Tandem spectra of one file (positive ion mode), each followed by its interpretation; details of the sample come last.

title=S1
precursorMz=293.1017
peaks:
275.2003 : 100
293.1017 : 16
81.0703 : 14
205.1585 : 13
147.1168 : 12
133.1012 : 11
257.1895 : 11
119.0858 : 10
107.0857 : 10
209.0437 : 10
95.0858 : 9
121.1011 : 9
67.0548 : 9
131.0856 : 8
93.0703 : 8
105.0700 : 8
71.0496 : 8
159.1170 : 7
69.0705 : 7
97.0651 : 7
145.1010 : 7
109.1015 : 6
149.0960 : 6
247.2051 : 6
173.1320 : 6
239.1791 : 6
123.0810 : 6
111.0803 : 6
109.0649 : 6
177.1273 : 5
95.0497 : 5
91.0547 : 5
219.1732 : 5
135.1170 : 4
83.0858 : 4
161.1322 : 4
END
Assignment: Fragments with one fitting formula: 159.1170 C12H15+, 149.0960 C10H13O+, 147.1168 C11H15+, 145.1010 C11H13+, 133.1012 C10H13+, 131.0856 C10H11+, 121.1011 C9H13+, 119.0858 C9H11+, 111.0803 C7H11O+, 109.1015 C8H13+, 109.0649 C7H9O+, 107.0857 C8H11+, 105.0700 C8H9+, 97.0651 C6H9O+, 95.0858 C7H11+, 93.0703 C7H9+, 81.0703 C6H9+, 71.0496 C4H7O+. Elutes at 10.0 min.

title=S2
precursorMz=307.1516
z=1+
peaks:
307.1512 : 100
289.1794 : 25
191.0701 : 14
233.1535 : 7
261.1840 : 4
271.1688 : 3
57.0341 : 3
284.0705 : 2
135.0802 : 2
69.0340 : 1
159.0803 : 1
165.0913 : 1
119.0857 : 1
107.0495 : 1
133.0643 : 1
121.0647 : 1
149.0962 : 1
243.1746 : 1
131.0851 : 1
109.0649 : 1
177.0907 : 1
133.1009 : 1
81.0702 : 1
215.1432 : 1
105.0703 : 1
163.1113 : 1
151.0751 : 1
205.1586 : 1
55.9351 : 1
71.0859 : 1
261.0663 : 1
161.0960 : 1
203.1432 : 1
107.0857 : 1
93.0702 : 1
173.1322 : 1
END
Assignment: The ion is C15H24NaO5+. This ion alone may not settle the call. Elutes at 10.4 min.

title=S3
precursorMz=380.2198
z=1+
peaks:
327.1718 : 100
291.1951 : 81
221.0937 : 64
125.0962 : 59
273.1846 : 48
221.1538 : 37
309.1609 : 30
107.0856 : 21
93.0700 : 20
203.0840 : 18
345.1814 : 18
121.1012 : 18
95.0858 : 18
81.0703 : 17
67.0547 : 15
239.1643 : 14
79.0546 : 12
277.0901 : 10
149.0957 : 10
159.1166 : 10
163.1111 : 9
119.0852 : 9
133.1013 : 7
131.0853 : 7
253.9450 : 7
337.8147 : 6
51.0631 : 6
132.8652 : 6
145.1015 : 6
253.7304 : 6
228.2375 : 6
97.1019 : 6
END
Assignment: Fragments with one fitting formula: 159.1166 C12H15+, 149.0957 C10H13O+, 145.1015 C11H13+, 133.1013 C10H13+, 131.0853 C10H11+, 125.0962 C8H13O+, 121.1012 C9H13+, 119.0852 C9H11+, 107.0856 C8H11+, 95.0858 C7H11+, 93.0700 C7H9+, 81.0703 C6H9+, 79.0546 C6H7+, 67.0547 C5H7+. Elutes at 10.4 min.

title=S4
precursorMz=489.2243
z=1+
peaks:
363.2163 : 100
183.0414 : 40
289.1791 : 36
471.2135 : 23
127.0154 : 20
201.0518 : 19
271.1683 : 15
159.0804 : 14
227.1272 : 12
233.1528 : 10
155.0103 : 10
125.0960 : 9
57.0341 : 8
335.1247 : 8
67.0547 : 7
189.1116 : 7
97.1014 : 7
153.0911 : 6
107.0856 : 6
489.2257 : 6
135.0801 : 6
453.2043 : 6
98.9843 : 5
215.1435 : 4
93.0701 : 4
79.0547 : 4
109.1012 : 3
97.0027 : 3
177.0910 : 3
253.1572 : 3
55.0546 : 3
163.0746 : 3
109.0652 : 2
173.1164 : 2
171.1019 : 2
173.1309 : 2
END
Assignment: Neutral losses: H2O to 471.2135. Ranked ion formulas (unconfirmed): C28H34NaO6+ (87% of fragment height). Top candidate: [M+Na]+ of C28H34O6. Under C28H34NaO6+: fragments: 471.2135 C28H32NaO5+, 363.2163 C21H31O5+, 335.1247 C19H20NaO4+, 289.1791 C18H25O3+, 271.1683 C18H23O2+, 233.1528 C15H21O2+, 227.1272 C12H19O4+, 215.1435 C15H19O+, 201.0518 C10H10NaO3+, 189.1116 C9H17O4+, 183.0414 C10H8NaO2+, 159.0804 C11H11O+, 153.0911 C9H13O2+, 135.0801 C9H11O+, 127.0154 C7H4NaO+, 125.0960 C8H13O+, 107.0856 C8H11+, 97.1014 C7H13+, 67.0547 C5H7+, 57.0341 C3H5O+. Elutes at 10.4 min.

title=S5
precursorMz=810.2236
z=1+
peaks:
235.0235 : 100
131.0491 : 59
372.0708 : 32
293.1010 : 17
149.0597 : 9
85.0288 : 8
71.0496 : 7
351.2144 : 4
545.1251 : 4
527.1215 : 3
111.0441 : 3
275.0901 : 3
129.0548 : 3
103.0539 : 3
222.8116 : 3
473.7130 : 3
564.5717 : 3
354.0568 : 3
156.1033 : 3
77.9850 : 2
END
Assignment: Fragments with one fitting formula: 85.0288 C4H5O2+, 71.0496 C4H7O+. Elutes at 10.8 min.

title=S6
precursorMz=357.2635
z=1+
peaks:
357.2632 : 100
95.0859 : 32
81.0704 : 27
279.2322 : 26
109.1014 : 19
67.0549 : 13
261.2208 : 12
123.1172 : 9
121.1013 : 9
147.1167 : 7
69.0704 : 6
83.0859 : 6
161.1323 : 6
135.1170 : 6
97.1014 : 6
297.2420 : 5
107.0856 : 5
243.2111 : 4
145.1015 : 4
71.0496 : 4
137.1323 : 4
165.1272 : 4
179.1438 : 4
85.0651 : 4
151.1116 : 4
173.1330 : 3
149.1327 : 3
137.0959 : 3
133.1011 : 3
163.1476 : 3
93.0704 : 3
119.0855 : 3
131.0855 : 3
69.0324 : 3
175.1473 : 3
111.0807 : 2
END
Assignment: Likely formula C20H36O5 ([M+H]+, ion C20H37O5+). Elutes at 11.4 min.
Peak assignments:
67.0549 = C5H7+
69.0704 = C5H9+
71.0496 = C4H7O+
81.0704 = C6H9+
83.0859 = C6H11+
85.0651 = C5H9O+
93.0704 = C7H9+
95.0859 = C7H11+
97.1014 = C7H13+
107.0856 = C8H11+
109.1014 = C8H13+
111.0807 = C7H11O+
119.0855 = C9H11+
121.1013 = C9H13+
123.1172 = C9H15+
131.0855 = C10H11+
133.1011 = C10H13+
135.1170 = C10H15+
137.0959 = C9H13O+
137.1323 = C10H17+
145.1015 = C11H13+
147.1167 = C11H15+
149.1327 = C11H17+
151.1116 = C10H15O+
161.1323 = C12H17+
163.1476 = C12H19+
165.1272 = C11H17O+
173.1330 = C13H17+
175.1473 = C13H19+
179.1438 = C12H19O+
243.2111 = C18H27+
261.2208 = C18H29O+
279.2322 = C18H31O2+
297.2420 = C18H33O3+
357.2632 = C20H37O5+ (precursor)

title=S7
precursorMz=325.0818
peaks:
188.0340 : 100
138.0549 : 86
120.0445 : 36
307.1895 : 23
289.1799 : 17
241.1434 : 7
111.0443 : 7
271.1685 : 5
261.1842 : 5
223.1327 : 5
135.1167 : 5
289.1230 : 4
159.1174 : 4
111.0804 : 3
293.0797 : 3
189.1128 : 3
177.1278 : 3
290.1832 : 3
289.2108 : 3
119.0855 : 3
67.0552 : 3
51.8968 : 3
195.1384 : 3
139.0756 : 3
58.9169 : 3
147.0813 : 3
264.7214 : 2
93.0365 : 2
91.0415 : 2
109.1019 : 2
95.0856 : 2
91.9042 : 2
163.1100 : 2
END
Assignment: Ranked ion formulas (unconfirmed): C17H13N2O5+ (48% of fragment height). Top candidate: [M+H]+ of C17H12N2O5. Under C17H13N2O5+: main product ions: 188.0340 C10H6NO3+, 138.0549 C7H8NO2+, 120.0445 C7H6NO+, 111.0443 C6H7O2+. Elutes at 11.6 min.

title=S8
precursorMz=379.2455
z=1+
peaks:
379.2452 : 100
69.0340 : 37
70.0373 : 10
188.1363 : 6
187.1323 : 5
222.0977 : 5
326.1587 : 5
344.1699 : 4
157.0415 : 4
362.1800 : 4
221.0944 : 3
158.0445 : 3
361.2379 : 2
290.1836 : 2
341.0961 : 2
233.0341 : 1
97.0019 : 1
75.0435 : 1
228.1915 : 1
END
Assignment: Tentative composition C20H36NaO5+. This ion alone may not settle the call. Elutes at 12.0 min.
Peak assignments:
69.0340 = C4H5O+
187.1323 = C10H19O3+
379.2452 = C20H36NaO5+ (precursor)

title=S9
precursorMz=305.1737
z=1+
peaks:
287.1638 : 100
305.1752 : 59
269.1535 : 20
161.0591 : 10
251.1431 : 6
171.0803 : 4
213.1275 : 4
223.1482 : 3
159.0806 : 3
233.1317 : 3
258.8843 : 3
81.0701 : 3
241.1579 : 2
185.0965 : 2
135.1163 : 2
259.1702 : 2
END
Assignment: Tentative composition C18H25O4+. Elutes at 12.2 min.
Peak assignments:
161.0591 = C10H9O2+
171.0803 = C12H11O+
251.1431 = C18H19O+
269.1535 = C18H21O2+
287.1638 = C18H23O3+
305.1752 = C18H25O4+ (precursor)

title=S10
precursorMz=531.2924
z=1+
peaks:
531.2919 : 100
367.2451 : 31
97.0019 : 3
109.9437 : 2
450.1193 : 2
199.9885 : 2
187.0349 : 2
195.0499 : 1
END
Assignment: Tentative composition C28H44NaO8+. Elutes at 12.8 min.
Peak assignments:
195.0499 = C6H11O7+
367.2451 = C19H36NaO5+
531.2919 = C28H44NaO8+ (precursor)

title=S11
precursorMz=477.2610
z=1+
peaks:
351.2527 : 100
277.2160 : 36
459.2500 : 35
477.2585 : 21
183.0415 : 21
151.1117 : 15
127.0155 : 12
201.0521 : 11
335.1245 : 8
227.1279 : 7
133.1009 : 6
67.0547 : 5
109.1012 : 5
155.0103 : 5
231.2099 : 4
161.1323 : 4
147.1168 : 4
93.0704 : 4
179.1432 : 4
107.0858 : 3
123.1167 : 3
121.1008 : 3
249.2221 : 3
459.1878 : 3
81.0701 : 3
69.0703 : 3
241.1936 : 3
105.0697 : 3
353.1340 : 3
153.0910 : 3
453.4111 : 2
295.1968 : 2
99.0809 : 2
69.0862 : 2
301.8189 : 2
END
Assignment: Tentative composition C28H38NaO5+. This ion alone may not settle the call. Elutes at 13.5 min.
Peak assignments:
67.0547 = C5H7+
109.1012 = C8H13+
127.0155 = C7H4NaO+
133.1009 = C10H13+
147.1168 = C11H15+
151.1117 = C10H15O+
161.1323 = C12H17+
183.0415 = C10H8NaO2+
201.0521 = C10H10NaO3+
227.1279 = C12H19O4+
231.2099 = C17H27+
277.2160 = C18H29O2+
335.1245 = C19H20NaO4+
351.2527 = C21H35O4+
459.2500 = C28H36NaO4+
477.2585 = C28H38NaO5+ (precursor)

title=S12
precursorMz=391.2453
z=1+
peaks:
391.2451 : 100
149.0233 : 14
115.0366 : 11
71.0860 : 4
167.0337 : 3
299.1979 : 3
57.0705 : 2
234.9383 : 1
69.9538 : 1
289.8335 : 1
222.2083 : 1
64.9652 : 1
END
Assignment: Likely formula C21H36O5 ([M+Na]+, ion C21H36NaO5+). Class: Fatty Acyls. Elutes at 13.6 min.
Structure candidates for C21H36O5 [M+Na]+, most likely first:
2-(2,3-dihydroxypropoxy)octadeca-9,12,15-trienoic acid, CCC=CCC=CCC=CCCCCCCC(OCC(O)CO)C(=O)O: 0.26
something else: 0.74
Peak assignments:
57.0705 = C4H9+
71.0860 = C5H11+
115.0366 = C3H8NaO3+
149.0233 = C8H5O3+
167.0337 = C8H7O4+
299.1979 = C18H28NaO2+
391.2451 = C21H36NaO5+ (precursor)

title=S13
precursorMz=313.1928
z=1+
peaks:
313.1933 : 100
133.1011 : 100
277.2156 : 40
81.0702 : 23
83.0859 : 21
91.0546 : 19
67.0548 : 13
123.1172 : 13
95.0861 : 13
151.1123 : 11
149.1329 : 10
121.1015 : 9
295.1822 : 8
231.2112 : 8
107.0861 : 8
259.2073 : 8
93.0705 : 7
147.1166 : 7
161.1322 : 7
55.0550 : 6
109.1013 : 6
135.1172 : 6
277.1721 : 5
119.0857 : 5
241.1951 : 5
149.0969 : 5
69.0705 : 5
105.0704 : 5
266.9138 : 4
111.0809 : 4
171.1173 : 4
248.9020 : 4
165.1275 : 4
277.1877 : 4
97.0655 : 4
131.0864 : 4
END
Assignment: Neutral losses: HCl to 277.2156. Fragments with one fitting formula: 161.1322 C12H17+, 149.1329 C11H17+, 147.1166 C11H15+, 135.1172 C10H15+, 133.1011 C10H13+, 123.1172 C9H15+, 121.1015 C9H13+, 119.0857 C9H11+, 109.1013 C8H13+, 91.0546 C7H7+, 83.0859 C6H11+, 81.0702 C6H9+. Elutes at 13.9 min.

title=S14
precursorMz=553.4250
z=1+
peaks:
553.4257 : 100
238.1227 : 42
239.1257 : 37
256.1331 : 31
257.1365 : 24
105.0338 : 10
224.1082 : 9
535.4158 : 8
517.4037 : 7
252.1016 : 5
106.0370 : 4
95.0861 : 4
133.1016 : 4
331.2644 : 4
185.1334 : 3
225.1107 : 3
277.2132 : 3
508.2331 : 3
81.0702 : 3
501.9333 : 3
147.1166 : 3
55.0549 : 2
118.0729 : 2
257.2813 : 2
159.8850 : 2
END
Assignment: Neutral losses: H2O to 535.4158, 2 H2O to 517.4037. Fragments with one fitting formula: 147.1166 C11H15+, 133.1016 C10H13+, 81.0702 C6H9+. Elutes at 14.5 min.

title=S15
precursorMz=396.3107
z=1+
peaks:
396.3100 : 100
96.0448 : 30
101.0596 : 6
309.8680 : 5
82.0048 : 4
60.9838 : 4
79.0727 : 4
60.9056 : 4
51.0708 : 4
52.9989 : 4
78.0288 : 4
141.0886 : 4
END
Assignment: Tentative composition C23H42NO4+. Elutes at 14.6 min.
Peak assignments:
82.0048 = C4H2O2+•
96.0448 = C5H6NO+
101.0596 = C5H9O2+
396.3100 = C23H42NO4+ (precursor)

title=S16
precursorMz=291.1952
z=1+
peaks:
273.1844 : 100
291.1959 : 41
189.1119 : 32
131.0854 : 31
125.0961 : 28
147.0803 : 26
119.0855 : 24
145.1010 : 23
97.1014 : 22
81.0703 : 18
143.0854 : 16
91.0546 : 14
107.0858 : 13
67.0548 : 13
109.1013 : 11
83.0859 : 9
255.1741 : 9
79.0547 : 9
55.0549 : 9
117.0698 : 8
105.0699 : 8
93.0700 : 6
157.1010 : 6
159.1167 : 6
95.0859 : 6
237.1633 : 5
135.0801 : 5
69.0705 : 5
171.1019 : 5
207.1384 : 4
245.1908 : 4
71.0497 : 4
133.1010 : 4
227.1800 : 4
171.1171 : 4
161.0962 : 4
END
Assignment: Probably FA 18:5;O, C18H26O3, as [M+H]+. Elutes at 14.7 min.
Peak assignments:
55.0549 = C4H7+
67.0548 = C5H7+
69.0705 = C5H9+
79.0547 = C6H7+
81.0703 = C6H9+
83.0859 = C6H11+
91.0546 = C7H7+
93.0700 = C7H9+
95.0859 = C7H11+
97.1014 = C7H13+
105.0699 = C8H9+
107.0858 = C8H11+
109.1013 = C8H13+
117.0698 = C9H9+
119.0855 = C9H11+
125.0961 = C8H13O+
131.0854 = C10H11+
135.0801 = C9H11O+
143.0854 = C11H11+
145.1010 = C11H13+
147.0803 = C10H11O+
157.1010 = C12H13+
159.1167 = C12H15+
171.1019 = C9H15O3+
207.1384 = C13H19O2+
237.1633 = C18H21+
255.1741 = C18H23O+
273.1844 = C18H25O2+
291.1959 = C18H27O3+ (precursor)

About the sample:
Sample origin: Solanum
Instrument: Q Exactive Plus
Preparation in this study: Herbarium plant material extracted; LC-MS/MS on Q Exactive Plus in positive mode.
Material: herbarium plant specimen
Method: positive mode, Q Exactive Plus
Data set: RFA Herbarium Solanum samples 2018
